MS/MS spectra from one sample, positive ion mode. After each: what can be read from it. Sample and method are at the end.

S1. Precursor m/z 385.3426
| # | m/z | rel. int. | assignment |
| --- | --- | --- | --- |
| 1 | 385.3421 | 61 | C22H45N2O3+ precursor |
| 2 | 383.1484 | 9 |  |
| 3 | 368.3414 | 20 |  |
| 4 | 367.3315 | 100 | C22H43N2O2+ (loss of H2O) |
| 5 | 355.6917 | 7 |  |
| 6 | 351.3098 | 17 |  |
| 7 | 350.3038 | 35 | C22H40NO2+ (loss of H2O + NH3) |
| 8 | 321.2403 | 19 |  |
| 9 | 305.1198 | 8 |  |
| 10 | 264.0327 | 9 |  |
| 11 | 149.1277 | 7 | C6H17N2O2+ |
| 12 | 142.1397 | 8 |  |
| 13 | 131.0860 | 8 | C10H11+ |
| 14 | 121.1010 | 9 | C9H13+ |
Which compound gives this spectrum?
Best ion formula, uncertain: C22H45N2O3+. This scan alone may not settle the call. Retention 5.2 min.

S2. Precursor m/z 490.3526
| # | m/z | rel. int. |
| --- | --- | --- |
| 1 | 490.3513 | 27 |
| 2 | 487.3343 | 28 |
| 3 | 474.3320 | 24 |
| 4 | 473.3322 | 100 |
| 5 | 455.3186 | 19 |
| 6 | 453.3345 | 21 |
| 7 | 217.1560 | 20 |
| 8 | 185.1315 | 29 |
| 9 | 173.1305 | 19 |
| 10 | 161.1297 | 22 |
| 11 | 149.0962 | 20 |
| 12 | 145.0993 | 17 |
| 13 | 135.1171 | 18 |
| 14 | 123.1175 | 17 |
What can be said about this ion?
Unknown. Retention 5.2 min.

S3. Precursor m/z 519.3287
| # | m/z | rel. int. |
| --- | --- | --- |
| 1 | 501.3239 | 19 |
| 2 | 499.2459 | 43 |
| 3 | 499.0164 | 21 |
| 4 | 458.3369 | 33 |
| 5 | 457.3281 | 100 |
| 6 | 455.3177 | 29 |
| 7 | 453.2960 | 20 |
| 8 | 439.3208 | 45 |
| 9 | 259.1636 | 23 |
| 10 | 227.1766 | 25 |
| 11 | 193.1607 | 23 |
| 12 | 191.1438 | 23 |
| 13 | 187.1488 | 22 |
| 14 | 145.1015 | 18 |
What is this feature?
Unassigned. Retention 5.3 min.

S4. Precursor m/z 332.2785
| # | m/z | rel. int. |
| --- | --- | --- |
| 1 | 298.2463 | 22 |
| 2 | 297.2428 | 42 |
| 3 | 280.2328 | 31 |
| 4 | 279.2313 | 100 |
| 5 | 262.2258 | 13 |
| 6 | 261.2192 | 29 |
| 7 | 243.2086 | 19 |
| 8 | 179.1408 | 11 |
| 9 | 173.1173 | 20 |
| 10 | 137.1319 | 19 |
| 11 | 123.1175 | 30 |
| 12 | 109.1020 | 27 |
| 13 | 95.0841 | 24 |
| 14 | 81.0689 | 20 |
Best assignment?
Best ion formula, uncertain: C18H38NO4+. This scan alone may not settle the call. Retention 5.8 min.

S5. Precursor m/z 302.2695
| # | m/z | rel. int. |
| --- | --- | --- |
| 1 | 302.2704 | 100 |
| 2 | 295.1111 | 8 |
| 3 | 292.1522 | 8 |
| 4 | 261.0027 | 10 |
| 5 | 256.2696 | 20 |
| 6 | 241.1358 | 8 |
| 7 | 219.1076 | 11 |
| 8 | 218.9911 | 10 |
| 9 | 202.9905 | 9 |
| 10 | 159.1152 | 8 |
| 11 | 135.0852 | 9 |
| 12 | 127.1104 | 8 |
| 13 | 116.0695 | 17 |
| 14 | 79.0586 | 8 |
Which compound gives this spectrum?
By mass alone: 116.0695 C5H10NO2+. Retention 6.0 min.

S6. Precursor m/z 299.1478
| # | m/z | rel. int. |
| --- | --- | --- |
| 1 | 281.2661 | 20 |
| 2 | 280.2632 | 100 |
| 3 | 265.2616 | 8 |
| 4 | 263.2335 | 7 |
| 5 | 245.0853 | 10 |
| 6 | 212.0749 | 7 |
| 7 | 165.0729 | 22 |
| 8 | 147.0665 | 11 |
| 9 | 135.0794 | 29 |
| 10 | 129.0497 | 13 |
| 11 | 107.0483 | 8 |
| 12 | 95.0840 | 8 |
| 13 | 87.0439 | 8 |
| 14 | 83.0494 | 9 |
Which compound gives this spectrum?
By mass alone: 87.0439 C4H7O2+, 83.0494 C5H7O+. Retention 6.1 min.

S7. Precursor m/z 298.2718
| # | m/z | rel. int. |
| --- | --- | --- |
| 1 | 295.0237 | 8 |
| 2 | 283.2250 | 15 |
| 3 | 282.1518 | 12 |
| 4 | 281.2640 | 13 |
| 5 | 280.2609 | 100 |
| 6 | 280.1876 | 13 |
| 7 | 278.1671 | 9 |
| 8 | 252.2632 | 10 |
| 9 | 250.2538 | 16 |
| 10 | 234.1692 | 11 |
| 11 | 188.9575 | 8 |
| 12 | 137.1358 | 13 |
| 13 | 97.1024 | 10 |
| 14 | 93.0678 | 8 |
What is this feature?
Precursor loses H2O to 280.2609. Retention 6.2 min.

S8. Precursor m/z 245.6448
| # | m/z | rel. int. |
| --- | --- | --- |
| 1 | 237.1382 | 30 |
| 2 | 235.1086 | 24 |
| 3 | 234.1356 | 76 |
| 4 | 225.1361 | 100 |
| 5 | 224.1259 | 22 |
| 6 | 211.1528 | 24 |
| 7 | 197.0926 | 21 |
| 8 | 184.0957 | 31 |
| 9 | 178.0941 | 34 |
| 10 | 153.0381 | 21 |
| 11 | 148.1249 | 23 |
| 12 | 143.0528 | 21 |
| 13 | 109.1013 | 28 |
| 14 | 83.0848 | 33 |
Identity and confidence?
Unassigned. Retention 6.4 min.

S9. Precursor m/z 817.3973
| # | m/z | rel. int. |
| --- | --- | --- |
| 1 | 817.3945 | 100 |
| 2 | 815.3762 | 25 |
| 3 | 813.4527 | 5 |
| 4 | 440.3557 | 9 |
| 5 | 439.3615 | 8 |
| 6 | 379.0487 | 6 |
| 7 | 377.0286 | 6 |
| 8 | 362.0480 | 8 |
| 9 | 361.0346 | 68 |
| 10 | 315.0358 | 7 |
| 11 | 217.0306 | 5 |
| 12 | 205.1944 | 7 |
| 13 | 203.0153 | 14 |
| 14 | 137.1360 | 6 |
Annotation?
Ion C41H62NaO15+, likely [M+Na]+ of C41H62O15; structure open. Retention 6.6 min.

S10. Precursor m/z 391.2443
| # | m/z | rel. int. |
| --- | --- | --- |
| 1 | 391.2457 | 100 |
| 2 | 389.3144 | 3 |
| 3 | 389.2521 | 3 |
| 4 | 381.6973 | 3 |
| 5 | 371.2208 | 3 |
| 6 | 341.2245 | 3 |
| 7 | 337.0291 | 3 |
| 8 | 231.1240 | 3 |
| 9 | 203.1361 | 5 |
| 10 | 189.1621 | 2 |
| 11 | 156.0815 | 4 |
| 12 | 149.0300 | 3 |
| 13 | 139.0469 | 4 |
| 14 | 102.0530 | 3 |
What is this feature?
Best ion formula, uncertain: C21H36NaO5+. Another ion of the same compound would help confirm this. Retention 6.7 min.

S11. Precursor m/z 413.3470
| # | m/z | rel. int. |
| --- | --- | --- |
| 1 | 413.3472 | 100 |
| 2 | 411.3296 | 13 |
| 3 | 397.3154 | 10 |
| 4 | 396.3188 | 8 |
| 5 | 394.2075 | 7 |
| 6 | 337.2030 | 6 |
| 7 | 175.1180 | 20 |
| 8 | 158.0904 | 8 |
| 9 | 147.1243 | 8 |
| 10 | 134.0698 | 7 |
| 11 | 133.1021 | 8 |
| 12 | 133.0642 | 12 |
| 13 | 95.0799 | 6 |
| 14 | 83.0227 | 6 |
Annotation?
Ion formula C22H45N4O3+; adduct and structure open. This scan alone may not settle the call. Retention 6.9 min.

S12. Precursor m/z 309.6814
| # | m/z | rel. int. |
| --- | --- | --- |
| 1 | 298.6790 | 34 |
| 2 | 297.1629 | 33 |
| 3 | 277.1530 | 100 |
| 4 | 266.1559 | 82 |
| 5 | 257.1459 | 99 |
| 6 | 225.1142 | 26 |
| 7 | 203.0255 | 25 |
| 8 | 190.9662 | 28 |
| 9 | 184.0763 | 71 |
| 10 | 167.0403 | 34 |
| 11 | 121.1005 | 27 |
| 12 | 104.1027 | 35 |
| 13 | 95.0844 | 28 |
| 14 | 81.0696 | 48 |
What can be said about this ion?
By mass alone: 81.0696 C6H9+. Retention 7.2 min.

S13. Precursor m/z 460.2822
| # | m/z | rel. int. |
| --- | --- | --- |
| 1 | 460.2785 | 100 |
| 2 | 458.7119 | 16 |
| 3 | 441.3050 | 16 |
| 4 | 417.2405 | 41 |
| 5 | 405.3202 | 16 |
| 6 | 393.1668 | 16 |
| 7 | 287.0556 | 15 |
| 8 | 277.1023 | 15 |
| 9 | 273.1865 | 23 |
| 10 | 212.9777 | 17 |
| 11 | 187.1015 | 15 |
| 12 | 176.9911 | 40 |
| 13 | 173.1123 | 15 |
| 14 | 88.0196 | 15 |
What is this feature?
No annotation. Retention 7.5 min.

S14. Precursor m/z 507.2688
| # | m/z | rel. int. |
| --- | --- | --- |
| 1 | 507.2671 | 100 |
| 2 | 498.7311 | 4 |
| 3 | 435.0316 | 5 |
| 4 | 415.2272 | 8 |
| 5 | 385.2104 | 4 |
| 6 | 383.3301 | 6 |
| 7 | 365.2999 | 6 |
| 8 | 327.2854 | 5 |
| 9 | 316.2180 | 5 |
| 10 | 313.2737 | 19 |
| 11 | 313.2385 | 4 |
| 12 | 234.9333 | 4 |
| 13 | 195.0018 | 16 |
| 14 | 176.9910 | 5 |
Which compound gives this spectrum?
Best ion formula, uncertain: C22H45NaO9P+. Another ion of the same compound would help confirm this. Retention 7.6 min.

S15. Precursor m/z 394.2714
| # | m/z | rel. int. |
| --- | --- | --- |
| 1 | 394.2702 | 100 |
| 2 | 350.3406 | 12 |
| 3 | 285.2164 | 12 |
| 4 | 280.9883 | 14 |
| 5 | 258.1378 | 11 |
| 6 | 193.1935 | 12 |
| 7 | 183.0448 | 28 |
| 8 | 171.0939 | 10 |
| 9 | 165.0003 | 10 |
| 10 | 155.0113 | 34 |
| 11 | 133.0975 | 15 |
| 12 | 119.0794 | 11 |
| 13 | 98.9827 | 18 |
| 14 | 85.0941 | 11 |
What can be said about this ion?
Best ion formula, uncertain: C24H37NNaO2+. Another ion of the same compound would help confirm this. Retention 8.2 min.

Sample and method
Organism: Mus musculus
Acquired on: maXis
Sample metadata: material: feces; treatment: saline control
Dataset: CalTech murine model autism study
